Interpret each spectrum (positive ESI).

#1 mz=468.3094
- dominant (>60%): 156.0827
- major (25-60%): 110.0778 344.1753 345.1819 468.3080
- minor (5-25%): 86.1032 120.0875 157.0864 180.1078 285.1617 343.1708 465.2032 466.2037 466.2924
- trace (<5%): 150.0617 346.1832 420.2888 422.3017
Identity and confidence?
Best ion formula, uncertain: C24H42N3O6+. A better scan would help confirm this. Retention 249 s.

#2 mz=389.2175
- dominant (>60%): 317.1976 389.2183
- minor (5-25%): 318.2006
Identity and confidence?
Best ion formula, uncertain: C17H34NaO8+. Retention 252 s.
Possible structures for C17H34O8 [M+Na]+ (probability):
  0.37 CCCCOCCOCCOCCOCCOCCOCCC(=O)O
  0.63 other

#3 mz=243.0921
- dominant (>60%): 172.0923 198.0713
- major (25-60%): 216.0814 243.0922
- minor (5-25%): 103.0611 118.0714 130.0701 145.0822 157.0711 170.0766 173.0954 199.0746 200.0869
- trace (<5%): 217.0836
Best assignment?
Precursor loses HCN to 216.0814. Best ion formula, uncertain: C17H11N2+. Possibly formed in the source. Some main peaks are unassigned, so the spectrum may be mixed. Retention 229 s.

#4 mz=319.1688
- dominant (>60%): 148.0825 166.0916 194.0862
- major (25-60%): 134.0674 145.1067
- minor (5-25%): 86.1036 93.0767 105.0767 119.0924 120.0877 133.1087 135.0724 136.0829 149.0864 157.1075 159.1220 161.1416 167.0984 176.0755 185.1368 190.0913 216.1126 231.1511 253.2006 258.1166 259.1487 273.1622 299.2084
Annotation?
Best ion formula, uncertain: C17H23N2O4+. A better scan would help confirm this. Some main peaks are unassigned, so the spectrum may be mixed. Retention 246 s.

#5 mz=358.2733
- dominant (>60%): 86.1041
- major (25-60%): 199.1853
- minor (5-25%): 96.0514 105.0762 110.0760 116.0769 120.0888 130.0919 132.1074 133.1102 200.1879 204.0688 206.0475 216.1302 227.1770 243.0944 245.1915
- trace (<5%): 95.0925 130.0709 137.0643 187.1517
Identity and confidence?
Assigned ions: 245.1915 C17H25O+, 227.1770 C12H23N2O2+. Best ion formula, uncertain: C18H36N3O4+. Some main peaks are unassigned, so the spectrum may be mixed. Retention 226 s.

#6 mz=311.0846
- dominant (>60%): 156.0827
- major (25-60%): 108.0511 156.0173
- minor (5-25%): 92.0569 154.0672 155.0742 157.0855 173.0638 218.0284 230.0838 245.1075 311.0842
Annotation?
Main product ions: 156.0827 C11H10N+, 154.0672 C11H8N+. [M+H]+ of C12H14N4O4S, probably Sulfadimethoxine, COc1cc(NS(=O)(=O)c2ccc(N)cc2)nc(OC)n1. Class: Benzene and substituted derivatives. Retention 248 s.
Possible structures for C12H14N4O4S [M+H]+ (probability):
  0.80 Sulfadimethoxine, COc1cc(NS(=O)(=O)c2ccc(N)cc2)nc(OC)n1
  0.08 Sulfadoxine, COc1ncnc(NS(=O)(=O)c2ccc(N)cc2)c1OC
  0.07 sulphamoprine, COc1cc(OC)nc(NS(=O)(=O)c2ccc(N)cc2)n1
  0.05 other

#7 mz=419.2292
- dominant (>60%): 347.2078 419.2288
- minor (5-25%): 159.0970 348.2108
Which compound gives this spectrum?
Ion C18H36NaO9+, likely [M+Na]+ of C18H36O9; structure open. Class: Carboxylic acids and derivatives. Retention 241 s.
Possible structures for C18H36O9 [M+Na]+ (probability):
  0.06 CCCOCCOCCOCCOCCOCCOCCOCCC(=O)O
  0.04 O=C(O)CCOCCCOCCCOCCCOCCCOCC(O)CO (in silico)
  0.04 CC(C)OCCOCCOCCOCCOCCOCCOCCC(=O)O
  0.03 COCCOCCOCCOCCOCCCOCCCOCCC(=O)O (in silico)
  0.83 other

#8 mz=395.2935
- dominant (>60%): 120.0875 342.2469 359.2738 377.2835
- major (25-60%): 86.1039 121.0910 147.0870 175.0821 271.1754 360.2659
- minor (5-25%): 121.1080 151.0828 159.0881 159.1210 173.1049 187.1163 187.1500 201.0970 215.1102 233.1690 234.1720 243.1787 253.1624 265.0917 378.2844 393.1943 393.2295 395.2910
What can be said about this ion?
Precursor loses H2O to 377.2835, 2 H2O to 359.2738. Assigned ions: 377.2835 C22H37N2O3+, 359.2738 C22H35N2O2+, 342.2469 C22H32NO2+. Ion C22H39N2O4+, likely [M+H]+ of C22H38N2O4; structure open. Some main peaks are unassigned, so the spectrum may be mixed. Retention 239 s.

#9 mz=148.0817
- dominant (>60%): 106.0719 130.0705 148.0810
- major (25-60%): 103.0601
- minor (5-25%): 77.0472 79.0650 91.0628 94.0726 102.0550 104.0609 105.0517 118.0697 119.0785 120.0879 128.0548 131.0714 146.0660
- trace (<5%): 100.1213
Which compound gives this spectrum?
Precursor loses H2O to 130.0705, CO to 120.0879, C2H2O to 106.0719, CH3NO to 103.0601. Formula: undetermined. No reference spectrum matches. Retention 216 s.

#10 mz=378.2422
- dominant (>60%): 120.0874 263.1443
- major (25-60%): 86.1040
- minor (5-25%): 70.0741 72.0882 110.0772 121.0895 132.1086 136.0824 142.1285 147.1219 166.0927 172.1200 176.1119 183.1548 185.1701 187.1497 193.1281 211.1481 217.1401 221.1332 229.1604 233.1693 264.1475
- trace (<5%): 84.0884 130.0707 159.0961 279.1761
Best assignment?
Fragment formulas: 263.1443 C19H19O+, 229.1604 C16H21O+, 211.1481 C16H19+, 187.1497 C14H19+. Best ion formula, uncertain: C20H32N3O4+. Some main peaks are unassigned, so the spectrum may be mixed. Retention 221 s.

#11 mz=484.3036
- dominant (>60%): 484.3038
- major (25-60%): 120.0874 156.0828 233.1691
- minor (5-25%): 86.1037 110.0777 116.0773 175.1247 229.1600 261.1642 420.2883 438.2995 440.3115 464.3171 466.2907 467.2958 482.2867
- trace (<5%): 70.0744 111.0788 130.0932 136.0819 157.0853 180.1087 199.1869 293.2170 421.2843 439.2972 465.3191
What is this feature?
Precursor loses H2O to 466.2907, CH2O2 to 438.2995, CH2O2 + H2O to 420.2883. By mass alone: 156.0828 C11H10N+. Formula: undetermined. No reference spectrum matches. Retention 244 s.

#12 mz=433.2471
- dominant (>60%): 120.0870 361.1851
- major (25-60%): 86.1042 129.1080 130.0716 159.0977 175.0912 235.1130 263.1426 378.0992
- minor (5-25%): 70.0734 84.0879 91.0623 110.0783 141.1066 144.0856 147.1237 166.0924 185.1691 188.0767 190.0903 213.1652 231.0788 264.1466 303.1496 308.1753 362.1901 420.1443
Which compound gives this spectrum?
Best ion formula, uncertain: C19H38NaO9+. A better scan would help confirm this. Some main peaks are unassigned, so the spectrum may be mixed. Retention 244 s.

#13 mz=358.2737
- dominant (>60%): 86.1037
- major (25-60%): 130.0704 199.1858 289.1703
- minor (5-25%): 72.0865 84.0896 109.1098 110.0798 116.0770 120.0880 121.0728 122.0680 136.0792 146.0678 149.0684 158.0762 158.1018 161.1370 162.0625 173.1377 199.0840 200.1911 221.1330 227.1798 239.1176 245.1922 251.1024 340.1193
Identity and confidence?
Best ion formula, uncertain: C18H36N3O4+. A better scan would help confirm this. Some main peaks are unassigned, so the spectrum may be mixed. Retention 221 s.

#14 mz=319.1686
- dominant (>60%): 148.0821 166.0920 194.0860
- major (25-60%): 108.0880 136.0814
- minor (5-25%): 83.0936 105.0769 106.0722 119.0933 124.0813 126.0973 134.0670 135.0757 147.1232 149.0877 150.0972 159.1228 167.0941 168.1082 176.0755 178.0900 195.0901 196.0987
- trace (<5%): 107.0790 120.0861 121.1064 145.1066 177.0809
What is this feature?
Best ion formula, uncertain: C17H23N2O4+. A better scan would help confirm this. Some main peaks are unassigned, so the spectrum may be mixed. Retention 250 s.

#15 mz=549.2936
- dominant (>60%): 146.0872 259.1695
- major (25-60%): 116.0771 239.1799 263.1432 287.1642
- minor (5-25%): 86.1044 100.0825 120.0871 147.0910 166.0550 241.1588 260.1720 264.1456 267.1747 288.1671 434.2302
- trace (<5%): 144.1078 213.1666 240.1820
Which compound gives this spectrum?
Best ion formula, uncertain: C27H41N4O8+. Retention 225 s.

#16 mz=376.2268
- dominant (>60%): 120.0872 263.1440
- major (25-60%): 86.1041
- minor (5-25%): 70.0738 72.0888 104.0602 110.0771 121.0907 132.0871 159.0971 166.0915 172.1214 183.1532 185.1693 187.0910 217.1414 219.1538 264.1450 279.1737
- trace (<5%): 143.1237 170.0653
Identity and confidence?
Best ion formula, uncertain: C20H30N3O4+. A better scan would help confirm this. Some main peaks are unassigned, so the spectrum may be mixed. Retention 224 s.

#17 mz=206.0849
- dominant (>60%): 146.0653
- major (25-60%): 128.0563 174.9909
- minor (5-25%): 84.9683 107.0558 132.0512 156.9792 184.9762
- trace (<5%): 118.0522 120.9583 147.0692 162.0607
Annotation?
Best ion formula, uncertain: C11H12NO3+. Some main peaks are unassigned, so the spectrum may be mixed. Retention 228 s.

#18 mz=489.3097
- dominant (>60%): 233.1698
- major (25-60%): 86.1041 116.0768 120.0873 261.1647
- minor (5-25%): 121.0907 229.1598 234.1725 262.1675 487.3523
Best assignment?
Fragments: 261.1647 C20H21+, 229.1598 C16H21O+. Ion C26H41N4O5+, likely [M+H]+ of C26H40N4O5; structure open. Some main peaks are unassigned, so the spectrum may be mixed. Retention 245 s.

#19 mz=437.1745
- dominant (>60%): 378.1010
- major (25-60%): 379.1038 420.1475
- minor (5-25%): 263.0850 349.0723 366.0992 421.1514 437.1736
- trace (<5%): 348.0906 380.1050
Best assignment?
Precursor loses NH3 to 420.1475, C3H9N to 378.1010. Tentative formulas, best first: C24H25N2O6+ (88% of fragment height). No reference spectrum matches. Retention 241 s.

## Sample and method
Organism: Mus musculus
Acquired on: impact
Sample metadata: infection phase: post; latitude and longitude as deposited: 32.84 N, 117.26 W; method: LC-MS C18 positive ESI, maXis Impact; material: feces; treatment: Trypanosoma cruzi infection (CL+Luc); health: Chagas disease (infected); extract: 50% methanol; time: day 64 post-infection
